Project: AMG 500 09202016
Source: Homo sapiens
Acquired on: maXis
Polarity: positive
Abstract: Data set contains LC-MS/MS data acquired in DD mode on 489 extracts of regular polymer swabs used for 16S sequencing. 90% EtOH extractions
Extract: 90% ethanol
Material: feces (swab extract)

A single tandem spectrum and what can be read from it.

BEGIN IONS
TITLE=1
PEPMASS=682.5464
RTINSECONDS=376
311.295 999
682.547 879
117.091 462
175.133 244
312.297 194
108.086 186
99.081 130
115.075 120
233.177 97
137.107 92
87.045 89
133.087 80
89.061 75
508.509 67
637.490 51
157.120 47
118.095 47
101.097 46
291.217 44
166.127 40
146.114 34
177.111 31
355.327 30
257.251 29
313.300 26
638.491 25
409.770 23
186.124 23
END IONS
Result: C36H76NO10+; most likely C36H72O10 as [M+NH4]+. No structure assigned. (p = 0.83).
Fragment ions: 87.045 C4H7O2+ | 99.081 C6H11O+ | 101.097 C6H13O+ | 115.075 C6H11O2+ | 117.091 C6H13O2+ | 175.133 C9H19O3+ | 291.217 C15H31O5+ | 311.295 C20H39O2+ | 508.509 C33H66NO2+ (C3H10O8 lost) | 637.490 C34H69O10+ (C2H7N lost) | 682.547 C36H76NO10+ precursor
Chance of each structure for C36H72O10 [M+NH4]+: CCCCCCCCCCCCCCCCCC(=O)OCCOCCOCCOCCOCCOCCOCCOCCOCC, p=0.16 | other, p=0.84
